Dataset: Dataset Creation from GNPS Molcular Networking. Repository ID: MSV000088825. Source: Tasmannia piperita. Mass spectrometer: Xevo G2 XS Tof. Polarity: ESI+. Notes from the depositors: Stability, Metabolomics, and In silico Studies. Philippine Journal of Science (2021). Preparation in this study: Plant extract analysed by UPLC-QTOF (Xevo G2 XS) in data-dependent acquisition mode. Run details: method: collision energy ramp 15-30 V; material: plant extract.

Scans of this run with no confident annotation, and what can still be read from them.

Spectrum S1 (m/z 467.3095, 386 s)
[187.037,999] C9H8NaO3+ / [188.043,79] / [467.314,483] precursor
Call: Ion formula probably C28H44NaO4+. Another ion of the same compound would help confirm this.

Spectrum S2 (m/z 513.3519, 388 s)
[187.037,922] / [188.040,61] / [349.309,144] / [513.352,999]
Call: Ranked ion formulas (unconfirmed): C25H54O8P+ 0.16. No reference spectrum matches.

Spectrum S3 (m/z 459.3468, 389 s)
[81.065,120] / [83.082,67] / [95.080,112] / [109.100,140] C8H13+ / [123.115,96] / [137.131,70] / [151.073,103] / [165.091,131] C10H13O2+ / [167.071,999] C9H11O3+ / [168.073,122] / [181.085,130] C10H13O3+ / [203.108,57] C13H15O2+ / [205.087,55] C12H13O3+ / [207.102,130] C12H15O3+ / [219.106,49] / [221.109,65] / [233.122,55] / [427.325,486] / [428.324,137] / [441.332,77] C29H45O3+ / [441.810,66] / [459.342,277] precursor
Call: Ion formula probably C29H47O4+.

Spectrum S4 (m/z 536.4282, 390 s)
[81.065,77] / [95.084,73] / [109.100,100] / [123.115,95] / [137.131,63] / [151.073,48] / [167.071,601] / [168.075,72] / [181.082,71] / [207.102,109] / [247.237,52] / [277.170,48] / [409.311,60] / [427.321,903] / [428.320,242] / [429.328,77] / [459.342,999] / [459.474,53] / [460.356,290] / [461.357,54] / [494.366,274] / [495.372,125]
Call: Ion formula probably C32H58NO5+.

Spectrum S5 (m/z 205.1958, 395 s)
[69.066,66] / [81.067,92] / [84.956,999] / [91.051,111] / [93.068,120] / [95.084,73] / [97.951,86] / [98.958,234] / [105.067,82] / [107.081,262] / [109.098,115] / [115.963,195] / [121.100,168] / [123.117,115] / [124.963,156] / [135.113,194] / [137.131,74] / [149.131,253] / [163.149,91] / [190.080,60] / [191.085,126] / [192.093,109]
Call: Formula: undetermined. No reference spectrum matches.

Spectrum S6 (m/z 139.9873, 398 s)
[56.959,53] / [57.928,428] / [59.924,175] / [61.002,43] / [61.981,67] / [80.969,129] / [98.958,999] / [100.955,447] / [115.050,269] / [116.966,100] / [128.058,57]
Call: Reads as inorganic or metal-containing ion.

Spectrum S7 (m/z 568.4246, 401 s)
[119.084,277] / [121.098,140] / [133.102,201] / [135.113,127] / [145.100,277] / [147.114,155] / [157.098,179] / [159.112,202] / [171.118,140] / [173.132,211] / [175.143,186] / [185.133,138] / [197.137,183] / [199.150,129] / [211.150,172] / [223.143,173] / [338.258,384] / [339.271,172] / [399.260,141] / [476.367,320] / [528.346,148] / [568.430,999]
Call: Formula: undetermined. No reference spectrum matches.

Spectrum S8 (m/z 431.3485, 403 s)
[151.076,178] C9H11O2+ / [165.054,73] C9H9O3+ / [167.071,999] C9H11O3+ / [168.075,73] / [177.093,43] / [179.070,52] C10H11O3+ / [181.085,41] C10H13O3+ / [189.091,46] C12H13O2+ / [193.087,102] C11H13O3+ / [203.105,54] C13H15O2+ / [207.099,128] / [217.120,40] / [221.118,66] C13H17O3+ / [431.353,618] precursor
Call: C28H47O3+; most likely C28H46O3 as [M+H]+. No structure assigned.
Candidates for C28H46O3 [M+H]+, with the chance of each: CC(=CCC1=C(O)C(C)=C(C)C(=O)C1=O)CCCC(C)CCCC(C)CCCC(C)C (0.25); CC1=C(C)C2=C(CCC(C)(CCCC(C)CCCC(C)CCCC(C)C)O2)C(=O)C1=O (0.19); 2-hexadecyl-2,7,8-trimethyl-3,4-dihydrochromene-5,6-dione, CCCCCCCCCCCCCCCCC1(C)CCC2=C(O1)C(C)=C(C)C(=O)C2=O (0.03); something else (0.53)

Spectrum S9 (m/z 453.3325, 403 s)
[187.037,999] C9H8NaO3+ / [188.040,72] / [453.332,428] precursor
Call: C28H46NaO3+; most likely C28H46O3 as [M+Na]+. No structure assigned. Another ion of the same compound would help confirm this.

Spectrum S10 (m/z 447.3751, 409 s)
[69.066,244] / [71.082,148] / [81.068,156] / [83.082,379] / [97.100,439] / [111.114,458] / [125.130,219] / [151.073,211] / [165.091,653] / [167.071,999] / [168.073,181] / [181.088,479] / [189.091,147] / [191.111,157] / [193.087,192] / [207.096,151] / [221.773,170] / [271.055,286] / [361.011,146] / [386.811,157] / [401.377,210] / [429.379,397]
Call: Formula: undetermined. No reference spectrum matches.

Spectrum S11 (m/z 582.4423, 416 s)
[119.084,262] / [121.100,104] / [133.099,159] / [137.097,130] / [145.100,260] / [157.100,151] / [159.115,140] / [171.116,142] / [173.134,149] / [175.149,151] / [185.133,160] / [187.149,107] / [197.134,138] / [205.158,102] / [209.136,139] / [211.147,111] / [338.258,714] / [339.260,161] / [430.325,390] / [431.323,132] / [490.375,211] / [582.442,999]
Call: Formula: undetermined. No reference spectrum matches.

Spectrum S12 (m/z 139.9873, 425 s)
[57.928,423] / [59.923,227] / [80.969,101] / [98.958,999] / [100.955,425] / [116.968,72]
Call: Reads as inorganic or metal-containing ion.

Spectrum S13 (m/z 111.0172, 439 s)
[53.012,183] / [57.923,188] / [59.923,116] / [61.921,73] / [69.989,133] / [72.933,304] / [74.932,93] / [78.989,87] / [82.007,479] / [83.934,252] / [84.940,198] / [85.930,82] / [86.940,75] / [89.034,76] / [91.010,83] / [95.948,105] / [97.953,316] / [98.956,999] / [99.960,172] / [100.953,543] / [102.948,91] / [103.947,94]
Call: Reads as inorganic or metal-containing ion. This scan alone may not settle the call.

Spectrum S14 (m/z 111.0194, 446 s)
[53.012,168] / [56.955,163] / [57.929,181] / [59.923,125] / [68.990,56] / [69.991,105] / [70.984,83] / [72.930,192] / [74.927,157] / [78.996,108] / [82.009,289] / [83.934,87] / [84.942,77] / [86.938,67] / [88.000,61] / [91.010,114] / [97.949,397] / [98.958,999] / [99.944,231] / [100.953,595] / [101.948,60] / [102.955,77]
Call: Reads as inorganic or metal-containing ion.

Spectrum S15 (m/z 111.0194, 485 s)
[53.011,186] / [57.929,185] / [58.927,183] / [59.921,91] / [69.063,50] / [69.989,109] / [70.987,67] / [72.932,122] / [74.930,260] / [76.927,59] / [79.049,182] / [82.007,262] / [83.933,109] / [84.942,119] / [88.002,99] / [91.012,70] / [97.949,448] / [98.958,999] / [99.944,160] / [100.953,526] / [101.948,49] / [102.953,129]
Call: Reads as inorganic or metal-containing ion.

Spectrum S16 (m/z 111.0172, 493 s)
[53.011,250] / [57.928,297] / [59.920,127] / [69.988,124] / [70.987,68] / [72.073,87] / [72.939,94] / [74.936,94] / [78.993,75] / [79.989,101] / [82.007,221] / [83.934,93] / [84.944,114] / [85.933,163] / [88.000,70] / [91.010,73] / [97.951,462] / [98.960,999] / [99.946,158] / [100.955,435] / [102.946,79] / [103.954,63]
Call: Reads as inorganic or metal-containing ion.

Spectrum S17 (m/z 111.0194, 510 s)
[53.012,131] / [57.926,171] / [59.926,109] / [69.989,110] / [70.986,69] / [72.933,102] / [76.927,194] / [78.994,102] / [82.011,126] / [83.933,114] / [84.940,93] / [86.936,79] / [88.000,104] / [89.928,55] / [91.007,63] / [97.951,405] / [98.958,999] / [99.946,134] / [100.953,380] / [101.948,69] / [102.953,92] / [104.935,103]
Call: Reads as inorganic or metal-containing ion.

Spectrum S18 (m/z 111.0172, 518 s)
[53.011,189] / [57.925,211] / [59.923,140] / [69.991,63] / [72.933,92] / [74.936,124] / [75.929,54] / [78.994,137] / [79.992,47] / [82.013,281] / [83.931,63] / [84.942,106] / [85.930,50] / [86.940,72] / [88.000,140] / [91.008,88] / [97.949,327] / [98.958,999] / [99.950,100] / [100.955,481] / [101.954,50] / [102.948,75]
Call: Reads as inorganic or metal-containing ion.

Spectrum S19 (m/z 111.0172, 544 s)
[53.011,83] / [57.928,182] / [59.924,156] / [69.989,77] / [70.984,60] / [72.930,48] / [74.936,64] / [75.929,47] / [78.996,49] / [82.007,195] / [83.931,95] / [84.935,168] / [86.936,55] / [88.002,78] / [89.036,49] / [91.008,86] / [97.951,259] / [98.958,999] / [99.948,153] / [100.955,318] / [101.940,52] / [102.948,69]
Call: Reads as inorganic or metal-containing ion.

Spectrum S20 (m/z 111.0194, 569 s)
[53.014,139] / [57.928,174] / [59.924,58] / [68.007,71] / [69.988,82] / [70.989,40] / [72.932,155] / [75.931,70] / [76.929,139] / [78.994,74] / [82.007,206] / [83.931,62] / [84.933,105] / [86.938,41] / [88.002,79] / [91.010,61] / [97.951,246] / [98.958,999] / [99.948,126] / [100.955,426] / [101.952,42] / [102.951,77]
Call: Reads as inorganic or metal-containing ion.

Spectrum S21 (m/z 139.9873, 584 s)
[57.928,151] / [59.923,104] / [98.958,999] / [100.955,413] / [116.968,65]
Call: Reads as inorganic or metal-containing ion.

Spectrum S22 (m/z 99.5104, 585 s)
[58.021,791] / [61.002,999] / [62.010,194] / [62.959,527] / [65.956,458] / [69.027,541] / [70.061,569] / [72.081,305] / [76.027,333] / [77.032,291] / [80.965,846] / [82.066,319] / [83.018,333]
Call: Formula: undetermined. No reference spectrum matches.
